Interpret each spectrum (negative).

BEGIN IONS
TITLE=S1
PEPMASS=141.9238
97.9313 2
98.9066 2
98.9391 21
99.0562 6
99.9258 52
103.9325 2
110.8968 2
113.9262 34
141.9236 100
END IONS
Reads as inorganic or metal-containing ion. Retention 1010 s. Energy setting: 40.

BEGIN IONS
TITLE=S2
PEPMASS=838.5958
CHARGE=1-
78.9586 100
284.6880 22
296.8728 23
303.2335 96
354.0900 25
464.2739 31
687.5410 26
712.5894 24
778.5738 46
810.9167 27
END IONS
Likely the lipid PC O-38:5 (C46H84NO7P, [M+HCOO]-). Retention 1011 s. Energy setting: 40.
Assigned peaks: 78.9586 O3P- | 303.2335 C20H31O2- | 354.0900 C19H17NO4P- | 712.5894 C45H78NO5- | 778.5738 C45H81NO7P- (loss of C2H4O2)

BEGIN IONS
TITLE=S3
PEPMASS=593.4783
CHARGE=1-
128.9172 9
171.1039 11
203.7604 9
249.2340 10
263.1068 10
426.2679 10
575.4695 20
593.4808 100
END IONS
Ion formula probably C36H65O6-. Retention 1012 s. Energy setting: 40.

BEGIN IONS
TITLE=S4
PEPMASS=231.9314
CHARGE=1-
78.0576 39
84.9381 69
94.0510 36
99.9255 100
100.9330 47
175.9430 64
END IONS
Reads as inorganic or metal-containing ion. Retention 1016 s. Energy setting: 40.

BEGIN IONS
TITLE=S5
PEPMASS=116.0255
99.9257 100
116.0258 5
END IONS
The ion is C6H2N3-. A better scan would help confirm this. Much of the strong signal is not assigned to this ion. The spectrum may be mixed. Retention 1016 s. Energy setting: 40.

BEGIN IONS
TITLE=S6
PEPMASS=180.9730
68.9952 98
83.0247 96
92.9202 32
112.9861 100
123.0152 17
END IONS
Reads as inorganic or metal-containing ion. A better scan would help confirm this. Retention 1018 s. Energy setting: 40.

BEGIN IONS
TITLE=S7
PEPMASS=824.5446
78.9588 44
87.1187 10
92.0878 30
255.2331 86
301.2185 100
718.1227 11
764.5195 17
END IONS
A weak lead: PC 36:5, C44H78NO8P, [M+HCOO]-. Retention 1021 s. Energy setting: 40.
Assigned peaks: 78.9588 O3P- | 87.1187 C6H15- | 255.2331 C16H31O2- | 301.2185 C20H29O2-

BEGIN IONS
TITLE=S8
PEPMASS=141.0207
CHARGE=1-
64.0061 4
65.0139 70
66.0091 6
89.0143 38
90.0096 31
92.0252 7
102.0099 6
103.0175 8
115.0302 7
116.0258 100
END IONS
The ion is C7HN4-. Another ion of the same compound would help confirm this. Retention 1023 s. Energy setting: 40.

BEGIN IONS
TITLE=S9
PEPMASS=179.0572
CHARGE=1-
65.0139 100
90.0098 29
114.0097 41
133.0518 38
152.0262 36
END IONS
Ion formula probably C7H7N4O2-. Retention 1023 s. Energy setting: 40.
Assigned peaks: 65.0139 C3HN2- | 90.0098 C4N3- (loss of C3H7NO2) | 133.0518 C6H5N4- (loss of CH2O2)

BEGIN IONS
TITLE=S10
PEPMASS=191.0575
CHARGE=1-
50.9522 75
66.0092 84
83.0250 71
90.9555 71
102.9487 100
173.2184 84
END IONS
Ion formula probably C8H7N4O2-. Another ion of the same compound would help confirm this. Much of the strong signal is not assigned to this ion. Retention 1024 s. Energy setting: 40.

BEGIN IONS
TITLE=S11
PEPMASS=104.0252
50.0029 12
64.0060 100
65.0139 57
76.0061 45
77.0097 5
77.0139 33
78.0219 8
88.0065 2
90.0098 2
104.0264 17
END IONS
Ion C5H2N3-, likely [M-H-H2O]- of C5H5N3O; structure open. Another ion of the same compound would help confirm this. Retention 1025 s. Energy setting: 40.
Assigned peaks: 50.0029 C3N- (loss of C2H2N2) | 64.0060 C3N2-• | 65.0139 C3HN2- (loss of C2HN) | 76.0061 C4N2-• | 77.0139 C4HN2- (loss of HCN) | 104.0264 precursor

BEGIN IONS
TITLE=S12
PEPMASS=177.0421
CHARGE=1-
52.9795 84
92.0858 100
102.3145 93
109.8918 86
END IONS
Ion formula probably C7H5N4O2-. A better scan would help confirm this. Much of the strong signal is not assigned to this ion. Retention 1026 s. Energy setting: 40.

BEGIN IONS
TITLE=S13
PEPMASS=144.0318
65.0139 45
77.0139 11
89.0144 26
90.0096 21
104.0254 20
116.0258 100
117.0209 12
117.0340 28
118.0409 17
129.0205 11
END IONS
The ion is C6H2N5-. The spectrum may be mixed. Retention 1027 s. Energy setting: 40.

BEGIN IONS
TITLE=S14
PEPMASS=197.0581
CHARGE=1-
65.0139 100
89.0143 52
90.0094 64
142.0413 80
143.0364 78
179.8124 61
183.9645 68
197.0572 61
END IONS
Ion formula probably C9H5N6-. Retention 1028 s. Energy setting: 40.
Assigned peaks: 65.0139 C3HN2- | 90.0094 C4N3- | 197.0572 precursor
Chance of each structure for C9H6N6 [M-H]-: 2,4-diamino-6-(cyanomethyl)pyridine-3,5-dicarbonitrile, N#CCc1nc(N)c(C#N)c(N)c1C#N (27%) | N-pyrimidin-4-yl-5H-pyrrolo[3,4-c]pyrazol-3-imine, c1cc(N=C2N=Nc3c[nH]cc32)ncn1 (10%) | 2-(1-methylpyrazolo[3,4-d]pyrimidin-4-yl)propanedinitrile, Cn1ncc2c(C(C#N)C#N)ncnc21 (5%) | something else (58%)

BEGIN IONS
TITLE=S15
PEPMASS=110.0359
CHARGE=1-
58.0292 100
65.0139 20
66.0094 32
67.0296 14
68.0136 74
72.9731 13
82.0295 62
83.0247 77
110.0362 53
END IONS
Ion C4H4N3O-, likely [M-H]- of C4H5N3O; structure open. Retention 1030 s. Energy setting: 40.
Assigned peaks: 65.0139 C3HN2- (loss of CH3NO) | 67.0296 C3H3N2- (loss of HNCO) | 68.0136 C3H2NO- (loss of CH2N2) | 83.0247 C3H3N2O- (loss of HCN) | 110.0362 precursor
Chance of each structure for C4H5N3O [M-H]-: N-[(E)-cyanomethylideneamino]acetamide, CC(=O)NN=CC#N (28%) | N-(cyanoiminomethyl)acetamide, CC(=O)NC=NC#N (4%) | something else (68%)

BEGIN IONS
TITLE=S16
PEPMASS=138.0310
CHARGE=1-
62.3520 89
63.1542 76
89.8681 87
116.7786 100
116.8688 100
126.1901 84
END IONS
Ion formula probably C5H4N3O2-. Another ion of the same compound would help confirm this. Much of the strong signal is not assigned to this ion. Retention 1031 s. Energy setting: 40.

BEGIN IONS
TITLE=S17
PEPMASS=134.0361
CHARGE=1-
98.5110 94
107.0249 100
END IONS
The ion is C6H4N3O-. Another ion of the same compound would help confirm this. Retention 1033 s. Energy setting: 40.
Assigned peaks: 107.0249 C5H3N2O- (loss of HCN)

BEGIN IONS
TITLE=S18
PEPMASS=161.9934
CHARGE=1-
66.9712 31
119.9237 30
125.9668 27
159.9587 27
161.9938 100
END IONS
Reads as inorganic or metal-containing ion. Retention 1033 s. Energy setting: 40.

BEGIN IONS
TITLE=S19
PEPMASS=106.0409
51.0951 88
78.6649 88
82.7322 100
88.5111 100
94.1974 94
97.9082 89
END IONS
The ion is C5H4N3-. A better scan would help confirm this. Much of the strong signal is not assigned to this ion. Retention 1036 s. Energy setting: 40.

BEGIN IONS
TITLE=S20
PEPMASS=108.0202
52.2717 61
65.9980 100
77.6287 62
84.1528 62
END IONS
Ion formula probably C4H2N3O-. A better scan would help confirm this. The spectrum may be mixed. Retention 1036 s. Energy setting: 40.

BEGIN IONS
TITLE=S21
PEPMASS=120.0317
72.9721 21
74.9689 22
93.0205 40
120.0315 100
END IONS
The ion is C4H2N5-. The spectrum may be mixed. Retention 1038 s. Energy setting: 40.

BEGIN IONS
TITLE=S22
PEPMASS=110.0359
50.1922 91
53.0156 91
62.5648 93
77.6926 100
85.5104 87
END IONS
The ion is C4H4N3O-. A better scan would help confirm this. The spectrum may be mixed. Retention 1040 s. Energy setting: 40.

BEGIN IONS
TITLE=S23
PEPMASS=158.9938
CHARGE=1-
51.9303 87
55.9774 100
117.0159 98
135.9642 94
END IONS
Reads as inorganic or metal-containing ion. Retention 1045 s. Energy setting: 40.

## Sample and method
Species: Canis lupus familiaris
Mass spectrometer: Thermo Q Exactive Orbitrap
Material: serum
Sample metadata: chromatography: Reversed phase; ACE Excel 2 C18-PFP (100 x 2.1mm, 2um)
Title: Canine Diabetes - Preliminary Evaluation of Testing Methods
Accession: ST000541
